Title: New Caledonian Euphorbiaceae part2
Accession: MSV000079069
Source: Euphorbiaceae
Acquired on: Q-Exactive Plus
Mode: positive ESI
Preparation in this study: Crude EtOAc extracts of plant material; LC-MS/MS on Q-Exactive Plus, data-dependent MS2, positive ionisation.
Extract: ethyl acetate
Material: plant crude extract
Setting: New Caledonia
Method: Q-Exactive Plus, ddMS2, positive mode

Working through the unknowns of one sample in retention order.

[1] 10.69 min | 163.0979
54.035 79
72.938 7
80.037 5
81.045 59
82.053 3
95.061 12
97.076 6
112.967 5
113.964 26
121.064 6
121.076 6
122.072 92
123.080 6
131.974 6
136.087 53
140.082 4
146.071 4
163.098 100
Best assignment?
By mass alone: 136.087 C7H10N3+, 123.080 C8H11O+, 122.072 C6H8N3+, 121.076 C7H9N2+, 95.061 C5H7N2+, 81.045 C4H5N2+.

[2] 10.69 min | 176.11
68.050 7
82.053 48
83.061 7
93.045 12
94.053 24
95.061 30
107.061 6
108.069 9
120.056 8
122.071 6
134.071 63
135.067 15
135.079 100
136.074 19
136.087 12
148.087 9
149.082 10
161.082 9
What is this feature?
No annotation.

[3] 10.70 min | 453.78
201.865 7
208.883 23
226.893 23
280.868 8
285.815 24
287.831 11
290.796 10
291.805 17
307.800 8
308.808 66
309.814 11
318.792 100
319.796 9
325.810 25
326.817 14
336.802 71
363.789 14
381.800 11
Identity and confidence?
Likely inorganic or metal-containing ion. Estimated probability 0.80.

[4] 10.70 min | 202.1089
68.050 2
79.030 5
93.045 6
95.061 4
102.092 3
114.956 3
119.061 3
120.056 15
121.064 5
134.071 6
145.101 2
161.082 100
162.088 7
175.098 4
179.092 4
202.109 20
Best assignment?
By mass alone: 161.082 C8H9N4+, 134.071 C7H8N3+, 120.056 C6H6N3+, 93.045 C5H5N2+, 79.030 C4H3N2+.

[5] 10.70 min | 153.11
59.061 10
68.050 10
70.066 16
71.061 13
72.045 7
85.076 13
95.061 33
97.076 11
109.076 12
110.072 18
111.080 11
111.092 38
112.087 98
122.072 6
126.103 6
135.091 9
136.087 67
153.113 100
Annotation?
By mass alone: 85.076 C4H9N2+, 71.061 C3H7N2+, 70.066 C4H8N+, 59.061 C2H7N2+.

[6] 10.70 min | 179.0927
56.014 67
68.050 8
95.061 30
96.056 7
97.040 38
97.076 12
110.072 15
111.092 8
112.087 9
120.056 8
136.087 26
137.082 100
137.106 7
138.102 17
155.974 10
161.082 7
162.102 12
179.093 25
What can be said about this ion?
By mass alone: 137.082 C6H9N4+, 136.087 C7H10N3+, 120.056 C6H6N3+, 112.087 C5H10N3+, 111.092 C6H11N2+, 110.072 C5H8N3+, 97.076 C5H9N2+, 97.040 C4H5N2O+, 96.056 C4H6N3+, 95.061 C5H7N2+, 68.050 C4H6N+.

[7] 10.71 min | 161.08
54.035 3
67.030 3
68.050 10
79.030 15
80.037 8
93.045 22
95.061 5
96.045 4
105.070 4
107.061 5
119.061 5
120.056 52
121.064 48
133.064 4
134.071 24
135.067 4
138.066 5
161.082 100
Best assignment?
By mass alone: 107.061 C6H7N2+, 96.045 C5H6NO+, 95.061 C5H7N2+, 93.045 C5H5N2+, 79.030 C4H3N2+, 68.050 C4H6N+, 67.030 C3H3N2+, 54.035 C3H4N+.

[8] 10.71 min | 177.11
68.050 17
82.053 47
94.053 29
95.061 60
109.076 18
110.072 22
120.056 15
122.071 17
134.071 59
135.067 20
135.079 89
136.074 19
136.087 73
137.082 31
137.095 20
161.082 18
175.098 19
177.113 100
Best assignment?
By mass alone: 110.072 C5H8N3+, 109.076 C6H9N2+, 95.061 C5H7N2+, 68.050 C4H6N+.

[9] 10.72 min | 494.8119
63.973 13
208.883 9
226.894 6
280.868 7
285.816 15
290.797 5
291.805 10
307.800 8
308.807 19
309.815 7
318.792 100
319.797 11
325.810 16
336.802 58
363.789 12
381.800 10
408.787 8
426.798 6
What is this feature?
Likely inorganic or metal-containing ion. Estimated probability 0.80.

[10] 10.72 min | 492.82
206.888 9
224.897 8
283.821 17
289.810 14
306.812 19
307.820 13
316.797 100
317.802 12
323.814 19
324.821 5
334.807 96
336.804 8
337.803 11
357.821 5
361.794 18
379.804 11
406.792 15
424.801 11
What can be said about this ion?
Likely inorganic or metal-containing ion. Estimated probability 0.80.

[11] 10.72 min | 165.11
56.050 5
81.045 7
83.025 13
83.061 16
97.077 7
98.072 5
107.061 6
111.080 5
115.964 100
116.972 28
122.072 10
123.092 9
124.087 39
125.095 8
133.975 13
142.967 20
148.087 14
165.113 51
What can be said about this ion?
By mass alone: 97.077 C5H9N2+, 83.061 C4H7N2+, 56.050 C3H6N+.

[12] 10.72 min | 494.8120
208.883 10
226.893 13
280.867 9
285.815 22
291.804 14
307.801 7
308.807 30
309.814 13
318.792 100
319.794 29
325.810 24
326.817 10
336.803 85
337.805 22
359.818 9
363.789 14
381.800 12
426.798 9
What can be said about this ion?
Likely inorganic or metal-containing ion. Estimated probability 0.80.

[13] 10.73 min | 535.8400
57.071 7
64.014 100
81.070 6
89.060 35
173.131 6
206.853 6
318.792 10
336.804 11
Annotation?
Likely inorganic or metal-containing ion. A better scan would help confirm this. Estimated probability 0.78.

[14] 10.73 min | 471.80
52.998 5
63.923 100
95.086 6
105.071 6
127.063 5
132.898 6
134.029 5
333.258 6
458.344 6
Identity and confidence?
Likely inorganic or metal-containing ion. A better scan would help confirm this. Estimated probability 0.78.

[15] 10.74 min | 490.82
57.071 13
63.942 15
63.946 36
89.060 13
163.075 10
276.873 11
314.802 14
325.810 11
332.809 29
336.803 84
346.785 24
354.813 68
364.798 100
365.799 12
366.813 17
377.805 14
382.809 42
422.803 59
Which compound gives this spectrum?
Likely inorganic or metal-containing ion. Estimated probability 0.80.
